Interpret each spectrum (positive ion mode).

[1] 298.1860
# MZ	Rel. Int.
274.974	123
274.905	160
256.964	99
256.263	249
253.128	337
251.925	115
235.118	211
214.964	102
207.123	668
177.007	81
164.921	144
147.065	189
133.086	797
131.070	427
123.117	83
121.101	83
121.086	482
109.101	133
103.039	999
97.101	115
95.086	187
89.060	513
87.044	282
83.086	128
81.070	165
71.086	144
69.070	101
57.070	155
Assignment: C12H28NO7+; most likely C12H24O7 as [M+NH4]+. No structure assigned. (p = 0.89). Energy setting: 25.
Fragment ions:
57.070: C4H9+
69.070: C5H9+
71.086: C5H11+
81.070: C6H9+
83.086: C6H11+
87.044: C4H7O2+
89.060: C4H9O2+
95.086: C7H11+
97.101: C7H13+
103.039: C4H7O3+
109.101: C8H13+
121.086: C5H13O3+
121.101: C9H13+
123.117: C9H15+
131.070: C6H11O3+
133.086: C6H13O3+
147.065: C6H11O4+
207.123: C9H19O5+ loss of C3H9NO2
235.118: C10H19O6+ loss of C2H9NO
253.128: C10H21O7+ loss of C2H7N

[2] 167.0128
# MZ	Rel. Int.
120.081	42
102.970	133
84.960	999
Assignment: Likely inorganic or metal-containing ion. (p = 0.80). Energy setting: 25.

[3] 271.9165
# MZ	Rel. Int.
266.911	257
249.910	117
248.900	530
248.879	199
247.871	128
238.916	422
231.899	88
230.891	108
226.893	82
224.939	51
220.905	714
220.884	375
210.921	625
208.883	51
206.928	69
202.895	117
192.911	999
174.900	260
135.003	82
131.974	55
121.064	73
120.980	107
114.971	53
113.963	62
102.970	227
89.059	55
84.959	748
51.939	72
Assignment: Likely inorganic or metal-containing ion. (p = 0.80). Energy setting: 25.

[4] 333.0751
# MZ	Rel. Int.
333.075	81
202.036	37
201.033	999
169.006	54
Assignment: Tentative composition C12H17N2O7S+. A better scan would help confirm this. (p = 0.69). Energy setting: 10.
Fragment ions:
169.006: C6H5N2O2S+
201.033: C7H9N2O3S+
333.075: C12H17N2O7S+ (precursor)
Chance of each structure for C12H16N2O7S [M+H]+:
COC(=O)Cc1cn(C2OC(CO)C(O)C2O)c(=S)[nH]c1=O, p=24%
something else, p=76%

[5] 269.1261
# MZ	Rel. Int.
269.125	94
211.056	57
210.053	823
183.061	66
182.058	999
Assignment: Tentatively Hypaphorine, C[N+](C)(C)C(Cc1c[nH]c2ccccc12)C(=O)O (C14H18N2O2, [M+Na]+). (p = 0.62). Energy setting: 25.
Fragment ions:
182.058: C10H9NNaO+ loss of C4H9NO
210.053: C11H9NNaO2+ loss of C3H9N
269.125: C14H18N2NaO2+ (precursor)
Chance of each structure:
Hypaphorine, C[N+](C)(C)C(Cc1c[nH]c2ccccc12)C(=O)O as [M+Na]+, p=62%
3-(1H-indol-3-yl)-2-(propylamino)propanoic acid, CCCNC(Cc1c[nH]c2ccccc12)C(=O)O as [M+Na]+, p=23%
3-(1H-indol-3-yl)-2-(propan-2-ylamino)propanoic acid, CC(C)NC(Cc1c[nH]c2ccccc12)C(=O)O as [M+Na]+, p=4%
something else, p=11%

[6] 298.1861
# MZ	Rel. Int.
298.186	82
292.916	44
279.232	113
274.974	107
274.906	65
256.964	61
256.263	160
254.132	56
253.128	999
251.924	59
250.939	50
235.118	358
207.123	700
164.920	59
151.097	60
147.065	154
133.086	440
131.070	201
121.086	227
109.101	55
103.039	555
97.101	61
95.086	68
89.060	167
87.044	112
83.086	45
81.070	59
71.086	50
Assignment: C12H28NO7+; most likely C12H24O7 as [M+NH4]+. No structure assigned. A better scan would help confirm this. (p = 0.88). Energy setting: 20.
Fragment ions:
71.086: C5H11+
81.070: C6H9+
83.086: C6H11+
87.044: C4H7O2+
89.060: C4H9O2+
95.086: C7H11+
97.101: C7H13+
103.039: C4H7O3+
109.101: C8H13+
121.086: C5H13O3+
131.070: C6H11O3+
133.086: C6H13O3+
147.065: C6H11O4+
151.097: C6H15O4+
207.123: C9H19O5+ loss of C3H9NO2
235.118: C10H19O6+ loss of C2H9NO
253.128: C10H21O7+ loss of C2H7N
298.186: C12H28NO7+ (precursor)

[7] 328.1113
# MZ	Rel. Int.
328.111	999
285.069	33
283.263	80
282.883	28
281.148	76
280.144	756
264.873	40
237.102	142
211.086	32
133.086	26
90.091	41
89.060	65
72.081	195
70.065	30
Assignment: C17H18N3O2S+; most likely C17H17N3O2S as [M+H]+. No structure assigned. Likely class: Benzothiazepines. A better scan would help confirm this. (p = 0.86). Energy setting: 25.
Fragment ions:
72.081: C4H10N+
211.086: C13H11N2O+
237.102: C15H13N2O+ loss of C2H5NOS
280.144: C17H18N3O+ loss of OS
285.069: C15H13N2O2S+ loss of C2H5N
328.111: C17H18N3O2S+ (precursor)

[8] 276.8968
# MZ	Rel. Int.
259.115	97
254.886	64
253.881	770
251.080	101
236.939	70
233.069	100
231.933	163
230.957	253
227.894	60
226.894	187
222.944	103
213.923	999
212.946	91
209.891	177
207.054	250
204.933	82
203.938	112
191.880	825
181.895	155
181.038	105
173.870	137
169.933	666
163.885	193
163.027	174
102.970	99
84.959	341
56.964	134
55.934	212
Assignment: Likely inorganic or metal-containing ion. (p = 0.65). Energy setting: 30.

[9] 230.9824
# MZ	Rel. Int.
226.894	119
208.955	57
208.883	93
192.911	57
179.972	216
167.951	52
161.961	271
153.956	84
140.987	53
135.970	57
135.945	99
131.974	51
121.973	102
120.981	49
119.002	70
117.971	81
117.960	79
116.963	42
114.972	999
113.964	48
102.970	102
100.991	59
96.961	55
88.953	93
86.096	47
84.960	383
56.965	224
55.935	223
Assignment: Likely inorganic or metal-containing ion. (p = 0.80). Energy setting: 30.

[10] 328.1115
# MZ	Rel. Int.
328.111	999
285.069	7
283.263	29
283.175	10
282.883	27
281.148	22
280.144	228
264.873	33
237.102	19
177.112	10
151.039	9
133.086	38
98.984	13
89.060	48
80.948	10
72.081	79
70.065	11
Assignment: C17H18N3O2S+; most likely C17H17N3O2S as [M+H]+. No structure assigned. Likely class: Benzothiazepines. A better scan would help confirm this. (p = 0.86). Energy setting: 20.
Fragment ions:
70.065: C4H8N+
72.081: C4H10N+
237.102: C15H13N2O+ loss of C2H5NOS
280.144: C17H18N3O+ loss of OS
328.111: C17H18N3O2S+ (precursor)

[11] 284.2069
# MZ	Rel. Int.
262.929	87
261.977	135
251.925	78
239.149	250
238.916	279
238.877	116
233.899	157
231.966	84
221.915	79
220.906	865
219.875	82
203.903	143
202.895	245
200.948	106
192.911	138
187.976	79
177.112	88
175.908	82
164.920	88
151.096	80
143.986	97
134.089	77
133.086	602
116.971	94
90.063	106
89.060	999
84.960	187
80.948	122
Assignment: Tentative composition C12H30NO6+. The call may need more than this one scan. Energy setting: 25.

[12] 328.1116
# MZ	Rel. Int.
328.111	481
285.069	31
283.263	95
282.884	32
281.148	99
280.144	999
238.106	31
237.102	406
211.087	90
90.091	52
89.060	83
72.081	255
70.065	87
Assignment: C17H18N3O2S+; most likely C17H17N3O2S as [M+H]+. No structure assigned. Likely class: Benzothiazepines. A better scan would help confirm this. (p = 0.86). Energy setting: 30.
Fragment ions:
70.065: C4H8N+
72.081: C4H10N+
211.087: C13H11N2O+
237.102: C15H13N2O+ loss of C2H5NOS
280.144: C17H18N3O+ loss of OS
328.111: C17H18N3O2S+ (precursor)

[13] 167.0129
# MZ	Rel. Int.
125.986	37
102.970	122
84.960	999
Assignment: Likely inorganic or metal-containing ion. (p = 0.80). Energy setting: 20.

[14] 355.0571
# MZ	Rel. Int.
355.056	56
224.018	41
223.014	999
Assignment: Tentative composition C12H16N2NaO7S+. Another ion of the same compound would help confirm this. (p = 0.69). Energy setting: 20.
Fragment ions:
223.014: C7H8N2NaO3S+
355.056: C12H16N2NaO7S+ (precursor)

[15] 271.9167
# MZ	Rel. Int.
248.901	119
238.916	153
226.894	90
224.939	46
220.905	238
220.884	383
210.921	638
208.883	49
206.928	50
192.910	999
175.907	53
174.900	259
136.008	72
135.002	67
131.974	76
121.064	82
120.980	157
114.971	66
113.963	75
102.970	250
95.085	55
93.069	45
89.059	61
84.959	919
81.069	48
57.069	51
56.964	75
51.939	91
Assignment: Likely inorganic or metal-containing ion. (p = 0.80). Energy setting: 30.

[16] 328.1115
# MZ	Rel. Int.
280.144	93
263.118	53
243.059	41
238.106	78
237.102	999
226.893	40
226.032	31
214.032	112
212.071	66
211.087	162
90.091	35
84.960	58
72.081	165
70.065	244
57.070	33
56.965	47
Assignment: C17H18N3O2S+; most likely C17H17N3O2S as [M+H]+. No structure assigned. Likely class: Benzothiazepines. (p = 0.89). Energy setting: 50.
Fragment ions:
70.065: C4H8N+
72.081: C4H10N+
211.087: C13H11N2O+
212.071: C13H10NO2+
214.032: C12H8NOS+
237.102: C15H13N2O+ loss of C2H5NOS
243.059: C13H11N2OS+ loss of C4H7NO
263.118: C17H15N2O+ loss of H3NOS
280.144: C17H18N3O+ loss of OS
Chance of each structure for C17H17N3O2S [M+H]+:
O=S1c2cc(O)ccc2N=C(N2CCNCC2)c2ccccc21 (in silico), p=4%
O=S1c2ccccc2N=C(N2CCNCC2)c2c(O)cccc21 (in silico), p=3%
O=S1c2ccccc2N=C(N2CCNCC2)c2ccc(O)cc21 (in silico), p=3%
something else, p=90%

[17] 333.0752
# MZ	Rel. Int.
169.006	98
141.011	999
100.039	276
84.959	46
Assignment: Likely COC(=O)Cc1cn(C2OC(CO)C(O)C2O)c(=S)[nH]c1=O (C12H16N2O7S, [M+H]+). (p = 0.72). Energy setting: 50.
Fragment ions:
100.039: C4H6NO2+
141.011: C5H5N2OS+
169.006: C6H5N2O2S+
Chance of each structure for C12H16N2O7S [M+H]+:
COC(=O)Cc1cn(C2OC(CO)C(O)C2O)c(=S)[nH]c1=O, p=72%
something else, p=28%

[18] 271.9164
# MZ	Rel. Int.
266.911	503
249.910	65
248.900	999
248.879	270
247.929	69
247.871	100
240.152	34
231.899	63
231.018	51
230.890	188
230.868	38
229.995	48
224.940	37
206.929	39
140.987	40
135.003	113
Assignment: Likely inorganic or metal-containing ion. (p = 0.80). Energy setting: 10.

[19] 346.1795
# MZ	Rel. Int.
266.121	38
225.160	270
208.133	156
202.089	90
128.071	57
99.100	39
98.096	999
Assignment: Tentative composition C15H28N3O4S+. (p = 0.88). Energy setting: 25.
Fragment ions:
98.096: C6H12N+
128.071: C6H10NO2+
202.089: C9H16NO2S+
208.133: C12H18NO2+
225.160: C12H21N2O2+

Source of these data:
Organism listed for the study: Homo sapiens
Data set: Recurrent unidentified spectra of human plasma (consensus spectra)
